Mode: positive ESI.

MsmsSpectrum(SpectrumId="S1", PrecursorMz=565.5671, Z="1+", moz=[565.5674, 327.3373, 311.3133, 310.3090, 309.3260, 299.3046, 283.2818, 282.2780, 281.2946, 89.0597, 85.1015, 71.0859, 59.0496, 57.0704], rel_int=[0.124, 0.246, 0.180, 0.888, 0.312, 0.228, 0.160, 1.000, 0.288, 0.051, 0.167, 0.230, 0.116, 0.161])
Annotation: [M+H]+ of C36H72N2O2; probably N-[2-(hexadecanoylamino)ethyl]octadecanamide, CCCCCCCCCCCCCCCCCC(=O)NCCNC(=O)CCCCCCCCCCCCCCC or a near isomer. Retention 5.8 min.
Peak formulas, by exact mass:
  m/z 57.0704 C4H9+
  m/z 59.0496 C3H7O+
  m/z 71.0859 C5H11+
  m/z 85.1015 C6H13+
  m/z 281.2946 C18H37N2+
  m/z 282.2780 C18H36NO+
  m/z 299.3046 C18H39N2O+
  m/z 309.3260 C20H41N2+
  m/z 310.3090 C20H40NO+
  m/z 327.3373 C20H43N2O+
  m/z 565.5674 C36H73N2O2+ precursor
Structure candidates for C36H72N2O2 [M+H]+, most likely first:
  N-[2-(hexadecanoylamino)ethyl]octadecanamide, CCCCCCCCCCCCCCCCCC(=O)NCCNC(=O)CCCCCCCCCCCCCCC: 72%
  none of these: 28%

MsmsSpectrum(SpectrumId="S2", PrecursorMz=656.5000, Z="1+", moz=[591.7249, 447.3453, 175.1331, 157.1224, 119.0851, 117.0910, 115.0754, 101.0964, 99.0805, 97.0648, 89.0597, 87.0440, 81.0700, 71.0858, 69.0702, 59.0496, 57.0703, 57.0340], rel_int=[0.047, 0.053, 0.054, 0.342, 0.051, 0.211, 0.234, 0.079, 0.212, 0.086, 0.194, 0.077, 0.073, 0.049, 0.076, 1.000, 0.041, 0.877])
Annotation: Tentative formulas, best first: C37H71NO6P+, score 0.36. Fragments with one fitting formula: 119.0851 C9H11+, 89.0597 C4H9O2+, 87.0440 C4H7O2+, 81.0700 C6H9+, 69.0702 C5H9+, 59.0496 C3H7O+, 57.0340 C3H5O+. Commonly read as 89.0597 (polyethylene glycol unit), though other structures fit. Retention 5.8 min.

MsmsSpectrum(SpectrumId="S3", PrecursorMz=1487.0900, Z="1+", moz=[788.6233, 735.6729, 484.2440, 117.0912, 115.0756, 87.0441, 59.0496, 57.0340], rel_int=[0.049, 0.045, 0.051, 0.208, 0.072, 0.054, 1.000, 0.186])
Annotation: Fragments with one fitting formula: 87.0441 C4H7O2+, 59.0496 C3H7O+, 57.0340 C3H5O+. Retention 5.9 min.

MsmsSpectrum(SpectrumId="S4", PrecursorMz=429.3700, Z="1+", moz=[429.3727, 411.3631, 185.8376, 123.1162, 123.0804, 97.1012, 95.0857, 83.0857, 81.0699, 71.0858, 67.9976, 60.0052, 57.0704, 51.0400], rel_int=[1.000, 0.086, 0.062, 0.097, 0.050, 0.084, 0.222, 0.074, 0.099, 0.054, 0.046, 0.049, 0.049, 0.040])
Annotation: Ion formula probably C29H49O2+. This scan alone may not settle the call. Retention 5.9 min.
Peak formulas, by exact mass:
  m/z 57.0704 C4H9+
  m/z 71.0858 C5H11+
  m/z 81.0699 C6H9+
  m/z 83.0857 C6H11+
  m/z 95.0857 C7H11+
  m/z 97.1012 C7H13+
  m/z 123.0804 C8H11O+
  m/z 123.1162 C9H15+
  m/z 411.3631 C29H47O+ (loss of H2O)
  m/z 429.3727 C29H49O2+ precursor
Structure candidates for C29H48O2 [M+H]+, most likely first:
  29-Norcycloart-23-ene-3,25-diol, CC(CC=CC(C)(C)O)C1CCC2(C)C3CCC4C(C)C(O)CCC45CC35CCC12C: 22%
  CCC(CCC(C)C1CCC2C3C(=O)C=C4CC(O)CCC4(C)C3CCC12C)C(C)C: 11%
  CC(C)CCCC(C)C1CCC2(C)C3C(=O)CC4C(C)C(O)CCC45CC35CCC12C: 9%
  CC(C)CC(=O)CC(C)C1CCC2C3CC=C4C(C)(C)C(O)CCC4(C)C3CCC12C: 6%
  Stigmastane-3,6-dione, CCC(CCC(C)C1CCC2C3CC(=O)C4CC(=O)CCC4(C)C3CCC12C)C(C)C: 4%
  none of these: 48%

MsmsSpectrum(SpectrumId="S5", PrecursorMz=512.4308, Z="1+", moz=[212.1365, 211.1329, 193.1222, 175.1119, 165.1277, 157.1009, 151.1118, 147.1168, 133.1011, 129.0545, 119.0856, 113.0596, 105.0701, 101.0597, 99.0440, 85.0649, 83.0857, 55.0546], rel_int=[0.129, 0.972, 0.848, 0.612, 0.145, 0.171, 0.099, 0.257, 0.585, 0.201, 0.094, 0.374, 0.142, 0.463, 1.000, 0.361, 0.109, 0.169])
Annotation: C30H58NO5+; most likely C30H54O5 as [M+NH4]+. No structure assigned. Retention 5.9 min.
Peak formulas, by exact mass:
  m/z 55.0546 C4H7+
  m/z 83.0857 C6H11+
  m/z 85.0649 C5H9O+
  m/z 99.0440 C5H7O2+
  m/z 101.0597 C5H9O2+
  m/z 105.0701 C8H9+
  m/z 113.0596 C6H9O2+
  m/z 119.0856 C9H11+
  m/z 129.0545 C6H9O3+
  m/z 133.1011 C10H13+
  m/z 147.1168 C11H15+
  m/z 151.1118 C10H15O+
  m/z 157.1009 C12H13+
  m/z 165.1277 C11H17O+
  m/z 175.1119 C12H15O+
  m/z 193.1222 C12H17O2+
  m/z 211.1329 C12H19O3+

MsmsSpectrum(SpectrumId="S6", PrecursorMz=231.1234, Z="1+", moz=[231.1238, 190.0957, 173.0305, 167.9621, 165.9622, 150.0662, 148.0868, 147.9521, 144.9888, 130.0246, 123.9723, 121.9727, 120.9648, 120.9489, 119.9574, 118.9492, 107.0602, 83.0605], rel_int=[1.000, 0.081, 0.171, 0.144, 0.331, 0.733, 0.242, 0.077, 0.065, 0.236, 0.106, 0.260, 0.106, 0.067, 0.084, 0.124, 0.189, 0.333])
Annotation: Ion formula C12H15N4O+; adduct and structure open. This scan alone may not settle the call. Retention 5.9 min.

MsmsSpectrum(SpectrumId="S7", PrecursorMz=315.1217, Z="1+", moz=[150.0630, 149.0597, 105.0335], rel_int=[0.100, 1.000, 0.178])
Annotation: [M+H]+ of C18H18O5, probably Diethylene glycol dibenzoate, O=C(OCCOCCOC(=O)c1ccccc1)c1ccccc1. Retention 6.0 min.
Peak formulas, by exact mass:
  m/z 105.0335 C7H5O+ benzoyl
  m/z 149.0597 C9H9O2+ (*CCOC(=O)c1ccccc1)
Structure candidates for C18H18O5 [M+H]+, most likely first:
  Diethylene glycol dibenzoate, O=C(OCCOCCOC(=O)c1ccccc1)c1ccccc1: 84%
  none of these: 16%

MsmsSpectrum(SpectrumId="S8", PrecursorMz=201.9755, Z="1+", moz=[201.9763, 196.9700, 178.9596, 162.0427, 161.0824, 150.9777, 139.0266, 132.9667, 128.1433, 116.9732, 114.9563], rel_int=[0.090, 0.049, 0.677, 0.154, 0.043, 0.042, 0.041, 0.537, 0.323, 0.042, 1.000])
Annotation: Reads as inorganic or metal-containing ion. Retention 6.0 min.

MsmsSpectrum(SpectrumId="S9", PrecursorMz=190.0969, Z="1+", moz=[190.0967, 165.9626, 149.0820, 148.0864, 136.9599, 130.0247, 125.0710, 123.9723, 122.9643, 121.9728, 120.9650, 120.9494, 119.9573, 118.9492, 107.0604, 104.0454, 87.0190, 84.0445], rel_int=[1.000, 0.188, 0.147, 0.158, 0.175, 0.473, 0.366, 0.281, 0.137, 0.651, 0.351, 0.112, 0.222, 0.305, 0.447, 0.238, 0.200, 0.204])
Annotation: C10H12N3O+; most likely C10H11N3O as [M+H]+. No structure assigned. Some main peaks are unassigned, so the spectrum may be mixed. Retention 6.0 min.

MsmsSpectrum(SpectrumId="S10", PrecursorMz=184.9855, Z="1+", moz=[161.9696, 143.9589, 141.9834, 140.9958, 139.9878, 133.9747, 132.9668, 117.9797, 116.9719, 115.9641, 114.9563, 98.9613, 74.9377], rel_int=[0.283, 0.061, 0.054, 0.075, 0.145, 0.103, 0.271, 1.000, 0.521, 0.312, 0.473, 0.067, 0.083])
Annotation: Reads as inorganic or metal-containing ion. Retention 6.0 min.

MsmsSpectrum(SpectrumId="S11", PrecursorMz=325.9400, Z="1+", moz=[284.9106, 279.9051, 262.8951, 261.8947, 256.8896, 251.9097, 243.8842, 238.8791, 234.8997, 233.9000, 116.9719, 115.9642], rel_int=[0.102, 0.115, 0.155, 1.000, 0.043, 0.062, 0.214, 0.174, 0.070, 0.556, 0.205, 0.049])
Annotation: Reads as inorganic or metal-containing ion. Retention 6.1 min.

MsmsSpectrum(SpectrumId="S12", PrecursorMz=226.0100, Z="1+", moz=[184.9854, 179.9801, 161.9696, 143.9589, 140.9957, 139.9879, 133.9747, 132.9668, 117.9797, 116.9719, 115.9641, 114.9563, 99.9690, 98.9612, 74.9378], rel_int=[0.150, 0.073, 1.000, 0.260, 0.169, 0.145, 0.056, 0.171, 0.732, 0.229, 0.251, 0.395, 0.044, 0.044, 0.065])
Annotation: Reads as inorganic or metal-containing ion. Retention 6.1 min.

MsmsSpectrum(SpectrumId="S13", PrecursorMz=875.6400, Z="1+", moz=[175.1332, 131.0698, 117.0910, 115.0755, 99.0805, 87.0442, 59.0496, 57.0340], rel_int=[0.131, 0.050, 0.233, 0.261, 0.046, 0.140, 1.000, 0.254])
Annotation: Ion formula probably C50H92KO9+. Another ion of the same compound would help confirm this. Retention 6.1 min.
Peak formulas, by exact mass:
  m/z 57.0340 C3H5O+
  m/z 59.0496 C3H7O+
  m/z 87.0442 C4H7O2+
  m/z 99.0805 C6H11O+
  m/z 115.0755 C6H11O2+
  m/z 117.0910 C6H13O2+
  m/z 131.0698 C6H11O3+
  m/z 175.1332 C9H19O3+

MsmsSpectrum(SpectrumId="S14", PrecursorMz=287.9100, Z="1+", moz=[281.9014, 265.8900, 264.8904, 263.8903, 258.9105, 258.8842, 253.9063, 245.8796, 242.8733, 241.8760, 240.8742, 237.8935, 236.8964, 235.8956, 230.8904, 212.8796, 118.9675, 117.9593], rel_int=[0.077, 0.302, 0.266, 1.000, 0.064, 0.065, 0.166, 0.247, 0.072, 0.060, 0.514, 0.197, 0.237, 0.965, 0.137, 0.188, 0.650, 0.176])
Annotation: Reads as inorganic or metal-containing ion. Retention 6.2 min.

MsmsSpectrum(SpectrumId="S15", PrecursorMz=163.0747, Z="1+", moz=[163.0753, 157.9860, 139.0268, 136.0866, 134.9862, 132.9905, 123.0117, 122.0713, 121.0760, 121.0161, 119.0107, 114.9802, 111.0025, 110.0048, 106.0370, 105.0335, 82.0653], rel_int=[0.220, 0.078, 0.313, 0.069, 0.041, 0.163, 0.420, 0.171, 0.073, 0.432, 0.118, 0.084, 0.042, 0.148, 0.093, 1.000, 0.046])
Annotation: Ion formula C10H11O2+; adduct and structure open. Retention 6.2 min.

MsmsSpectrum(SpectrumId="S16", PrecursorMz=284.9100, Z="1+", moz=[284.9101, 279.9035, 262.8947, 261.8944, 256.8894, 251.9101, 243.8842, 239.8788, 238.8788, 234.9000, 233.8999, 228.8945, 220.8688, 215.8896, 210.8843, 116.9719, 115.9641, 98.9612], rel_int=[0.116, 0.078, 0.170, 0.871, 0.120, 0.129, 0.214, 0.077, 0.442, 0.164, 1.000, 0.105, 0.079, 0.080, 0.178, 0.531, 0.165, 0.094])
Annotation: Reads as inorganic or metal-containing ion. Retention 6.3 min.

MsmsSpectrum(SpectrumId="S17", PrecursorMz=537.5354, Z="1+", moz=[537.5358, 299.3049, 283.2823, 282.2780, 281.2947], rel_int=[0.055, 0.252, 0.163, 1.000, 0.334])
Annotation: Tentatively N-[2-(hexadecanoylamino)ethyl]hexadecanamide, CCCCCCCCCCCCCCCC(=O)NCCNC(=O)CCCCCCCCCCCCCCC or a related isomer (C34H68N2O2, [M+H]+). Likely class: Fatty Acyls. Retention 6.3 min.
Peak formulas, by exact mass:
  m/z 281.2947 C18H37N2+
  m/z 282.2780 C18H36NO+
  m/z 299.3049 C18H39N2O+
  m/z 537.5358 C34H69N2O2+ precursor
Structure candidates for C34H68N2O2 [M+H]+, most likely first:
  N-[2-(hexadecanoylamino)ethyl]hexadecanamide, CCCCCCCCCCCCCCCC(=O)NCCNC(=O)CCCCCCCCCCCCCCC: 68%
  none of these: 32%

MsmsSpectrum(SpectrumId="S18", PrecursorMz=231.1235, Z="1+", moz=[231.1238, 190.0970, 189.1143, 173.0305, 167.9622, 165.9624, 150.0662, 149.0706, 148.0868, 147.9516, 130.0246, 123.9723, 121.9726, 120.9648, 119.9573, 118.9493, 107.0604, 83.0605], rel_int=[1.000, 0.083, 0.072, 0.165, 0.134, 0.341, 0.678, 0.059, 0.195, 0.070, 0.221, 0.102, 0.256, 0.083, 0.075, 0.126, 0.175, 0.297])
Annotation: Ion formula C12H15N4O+; adduct and structure open. This scan alone may not settle the call. Retention 6.3 min.

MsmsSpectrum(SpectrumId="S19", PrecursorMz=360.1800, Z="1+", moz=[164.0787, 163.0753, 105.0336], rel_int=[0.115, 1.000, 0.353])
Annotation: Tentatively Di(propylene glycol) dibenzoate, CC(COCC(C)OC(=O)c1ccccc1)OC(=O)c1ccccc1 (C20H22O5, [M+NH4]+). Likely class: Benzene and substituted derivatives. Retention 6.4 min.
Peak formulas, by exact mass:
  m/z 105.0336 C7H5O+
  m/z 163.0753 C10H11O2+
Structure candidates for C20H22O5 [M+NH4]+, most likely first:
  Di(propylene glycol) dibenzoate, CC(COCC(C)OC(=O)c1ccccc1)OC(=O)c1ccccc1: 63%
  2-(2-benzoyloxypropoxy)propyl benzoate, CC(COC(=O)c1ccccc1)OCC(C)OC(=O)c1ccccc1: 14%
  2-(1-benzoyloxypropan-2-yloxy)propyl benzoate, CC(COC(=O)c1ccccc1)OC(C)COC(=O)c1ccccc1: 6%
  3-(3-benzoyloxypropoxy)propyl benzoate, O=C(OCCCOCCCOC(=O)c1ccccc1)c1ccccc1: 4%
  none of these: 13%

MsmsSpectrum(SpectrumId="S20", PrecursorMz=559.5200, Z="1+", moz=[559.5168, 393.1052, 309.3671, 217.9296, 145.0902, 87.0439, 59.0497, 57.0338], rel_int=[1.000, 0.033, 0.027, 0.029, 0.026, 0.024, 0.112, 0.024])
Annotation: Ion formula probably C36H67N2O2+. This scan alone may not settle the call. Retention 6.4 min.
Peak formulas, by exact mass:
  m/z 57.0338 C3H5O+
  m/z 59.0497 C3H7O+
  m/z 87.0439 C4H7O2+
  m/z 559.5168 C36H67N2O2+ precursor

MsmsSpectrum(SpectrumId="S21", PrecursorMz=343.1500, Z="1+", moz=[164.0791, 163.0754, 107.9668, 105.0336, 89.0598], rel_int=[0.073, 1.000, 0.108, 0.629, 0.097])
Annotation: Tentative formulas, best first: C15H23N2O7+, score 0.39. Fragments with one fitting formula: 89.0598 C4H9O2+. Retention 6.4 min.

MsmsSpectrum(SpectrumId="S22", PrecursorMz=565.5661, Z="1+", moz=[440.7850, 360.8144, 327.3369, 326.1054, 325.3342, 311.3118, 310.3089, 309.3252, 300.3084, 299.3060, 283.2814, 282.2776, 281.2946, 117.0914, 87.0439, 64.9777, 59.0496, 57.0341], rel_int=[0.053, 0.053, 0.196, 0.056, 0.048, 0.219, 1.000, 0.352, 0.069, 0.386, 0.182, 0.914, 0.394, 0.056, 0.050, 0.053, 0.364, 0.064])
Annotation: [M+H]+ of C36H72N2O2; probably N-[2-(hexadecanoylamino)ethyl]octadecanamide, CCCCCCCCCCCCCCCCCC(=O)NCCNC(=O)CCCCCCCCCCCCCCC or a near isomer. Retention 6.5 min.
Peak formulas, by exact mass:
  m/z 57.0341 C3H5O+
  m/z 59.0496 C3H7O+
  m/z 87.0439 C4H7O2+
  m/z 117.0914 C6H13O2+
  m/z 281.2946 C18H37N2+
  m/z 282.2776 C18H36NO+
  m/z 299.3060 C18H39N2O+
  m/z 309.3252 C20H41N2+
  m/z 310.3089 C20H40NO+
  m/z 327.3369 C20H43N2O+
Structure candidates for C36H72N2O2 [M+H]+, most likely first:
  N-[2-(hexadecanoylamino)ethyl]octadecanamide, CCCCCCCCCCCCCCCCCC(=O)NCCNC(=O)CCCCCCCCCCCCCCC: 72%
  none of these: 28%

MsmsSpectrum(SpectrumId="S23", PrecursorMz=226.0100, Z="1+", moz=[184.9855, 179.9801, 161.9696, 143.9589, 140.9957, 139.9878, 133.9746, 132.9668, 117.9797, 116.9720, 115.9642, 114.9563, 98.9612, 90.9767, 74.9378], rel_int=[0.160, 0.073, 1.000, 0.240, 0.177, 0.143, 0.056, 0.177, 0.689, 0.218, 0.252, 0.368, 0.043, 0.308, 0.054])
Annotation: Reads as inorganic or metal-containing ion. Retention 6.5 min.

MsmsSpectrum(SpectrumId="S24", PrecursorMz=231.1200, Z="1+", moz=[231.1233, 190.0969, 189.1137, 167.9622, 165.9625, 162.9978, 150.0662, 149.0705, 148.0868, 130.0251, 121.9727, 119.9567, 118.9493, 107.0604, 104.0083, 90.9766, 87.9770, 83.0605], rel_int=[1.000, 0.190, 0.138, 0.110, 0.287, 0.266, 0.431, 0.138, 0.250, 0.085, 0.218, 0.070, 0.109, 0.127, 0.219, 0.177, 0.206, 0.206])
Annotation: Fragments with one fitting formula: 107.0604 C6H7N2+, 83.0605 C4H7N2+. Retention 6.5 min.

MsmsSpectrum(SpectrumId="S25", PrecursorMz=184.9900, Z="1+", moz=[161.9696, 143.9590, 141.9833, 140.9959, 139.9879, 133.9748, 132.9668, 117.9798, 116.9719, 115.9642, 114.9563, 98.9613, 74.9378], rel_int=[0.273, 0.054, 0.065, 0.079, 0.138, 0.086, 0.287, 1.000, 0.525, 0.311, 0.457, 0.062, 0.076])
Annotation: Reads as inorganic or metal-containing ion. Retention 6.5 min.

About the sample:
Sample origin: Homo sapiens
Acquired on: Q Exactive
Material: arm skin swab
Method: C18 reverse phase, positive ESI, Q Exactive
Time: day 5
Extract: ethanol-water (9:1)
MassIVE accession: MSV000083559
